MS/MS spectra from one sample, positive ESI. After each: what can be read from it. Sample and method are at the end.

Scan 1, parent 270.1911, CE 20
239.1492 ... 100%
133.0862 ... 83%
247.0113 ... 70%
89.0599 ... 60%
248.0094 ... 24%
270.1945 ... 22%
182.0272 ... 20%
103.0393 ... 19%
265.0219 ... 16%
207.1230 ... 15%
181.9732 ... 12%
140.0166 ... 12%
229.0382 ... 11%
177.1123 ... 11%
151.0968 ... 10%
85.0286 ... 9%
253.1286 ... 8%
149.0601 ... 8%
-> Losses from the precursor: CH5N to 239.1492. Small ions: 151.0968 C6H15O4+.

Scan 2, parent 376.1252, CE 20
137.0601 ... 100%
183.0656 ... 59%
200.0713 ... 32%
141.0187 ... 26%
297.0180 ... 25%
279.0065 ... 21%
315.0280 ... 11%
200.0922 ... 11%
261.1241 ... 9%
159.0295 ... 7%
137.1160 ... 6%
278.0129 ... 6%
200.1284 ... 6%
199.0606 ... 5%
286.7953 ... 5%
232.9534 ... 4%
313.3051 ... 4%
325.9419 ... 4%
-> Losses from the precursor: C6H8O6 to 200.0922. Small ions: 159.0295 C6H7O5+, 141.0187 C6H5O4+, 137.0601 C8H9O2+. Tentative formulas, best first: C15H22NO10+ 0.10.

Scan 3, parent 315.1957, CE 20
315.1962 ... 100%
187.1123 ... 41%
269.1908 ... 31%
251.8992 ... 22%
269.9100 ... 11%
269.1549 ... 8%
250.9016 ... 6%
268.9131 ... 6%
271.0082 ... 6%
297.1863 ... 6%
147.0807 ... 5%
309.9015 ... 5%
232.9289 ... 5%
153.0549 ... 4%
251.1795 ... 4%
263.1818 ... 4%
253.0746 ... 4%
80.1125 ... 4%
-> Losses from the precursor: H2O to 297.1863, CH2O2 to 269.1908, C2H6O to 269.1549. Tentatively CC(C)c1ccc2c(c1)C(=O)CC1C(C)(C(=O)O)CCCC21C or a related isomer (C20H26O3, [M+H]+).
Chance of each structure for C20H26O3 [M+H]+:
  CC(C)c1ccc2c(c1)C(=O)CC1C(C)(C(=O)O)CCCC21C, p=0.46
  CC(C)c1ccc2c(c1)C(=O)CC1C(C)(OC=O)CCCC21C, p=0.05
  12-Oxograndiflorenic acid, C=C1CC23CCC4C(C)(C(=O)O)CCCC4(C)C2=CC(=O)C1C3, p=0.03
  CC(C)c1ccc2c(c1)C(=O)CC1(C)C(C(=O)O)CCCC21C, p=0.03
  C=CCOc1ccc2c(c1)C1(C)CCCC(C)(C(=O)O)C1CC2, p=0.03
  none of these, p=0.40

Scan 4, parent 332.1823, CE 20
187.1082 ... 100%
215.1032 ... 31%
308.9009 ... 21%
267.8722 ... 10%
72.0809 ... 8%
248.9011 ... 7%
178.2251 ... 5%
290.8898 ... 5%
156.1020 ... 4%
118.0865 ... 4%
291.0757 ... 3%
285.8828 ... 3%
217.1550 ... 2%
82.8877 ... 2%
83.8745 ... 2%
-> Ion formula probably C14H26N3O6+.
Chance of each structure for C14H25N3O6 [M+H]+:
  Asp-Val-Val, CC(C)C(NC(=O)C(NC(=O)C(N)CC(=O)O)C(C)C)C(=O)O, p=0.11
  Val-Asp-Val, CC(C)C(N)C(=O)NC(CC(=O)O)C(=O)NC(C(=O)O)C(C)C, p=0.05
  none of these, p=0.84

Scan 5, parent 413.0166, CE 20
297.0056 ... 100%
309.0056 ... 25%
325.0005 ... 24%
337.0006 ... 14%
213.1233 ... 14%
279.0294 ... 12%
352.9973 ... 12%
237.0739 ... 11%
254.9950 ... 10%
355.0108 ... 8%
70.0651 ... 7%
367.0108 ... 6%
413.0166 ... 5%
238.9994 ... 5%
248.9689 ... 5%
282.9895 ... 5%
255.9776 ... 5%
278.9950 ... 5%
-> Small ions: 70.0651 C4H8N+. Tentative formulas, best first: C10H14N4O10PS+ 0.30.

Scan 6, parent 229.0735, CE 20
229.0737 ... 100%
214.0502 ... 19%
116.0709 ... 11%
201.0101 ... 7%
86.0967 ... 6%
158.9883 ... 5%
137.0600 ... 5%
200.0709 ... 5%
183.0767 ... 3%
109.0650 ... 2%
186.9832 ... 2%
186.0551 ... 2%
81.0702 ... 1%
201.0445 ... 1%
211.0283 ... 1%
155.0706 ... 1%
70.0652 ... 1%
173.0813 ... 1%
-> Small ions: 137.0600 C8H9O2+, 116.0709 C5H10NO2+, 109.0650 C7H9O+, 86.0967 C5H12N+.

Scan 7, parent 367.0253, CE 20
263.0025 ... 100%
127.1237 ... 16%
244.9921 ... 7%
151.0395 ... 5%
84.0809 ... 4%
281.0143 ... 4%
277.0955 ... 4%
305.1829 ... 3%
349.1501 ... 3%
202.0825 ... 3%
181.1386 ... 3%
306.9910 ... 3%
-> Tentative formulas, best first: C16H13Cl2N2O4+ 0.11; C10H16BrN4O6+ 0.08.

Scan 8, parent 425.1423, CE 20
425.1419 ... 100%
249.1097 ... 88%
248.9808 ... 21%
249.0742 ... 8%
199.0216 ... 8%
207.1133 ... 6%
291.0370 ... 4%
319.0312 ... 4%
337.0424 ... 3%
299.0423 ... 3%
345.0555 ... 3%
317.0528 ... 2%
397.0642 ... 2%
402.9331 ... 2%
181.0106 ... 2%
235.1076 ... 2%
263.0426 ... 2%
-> Losses from the precursor: C6H8O6 to 249.1097. Ion formula probably C18H26NaO10+.

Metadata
Species named by the depositors: Homo sapiens
Data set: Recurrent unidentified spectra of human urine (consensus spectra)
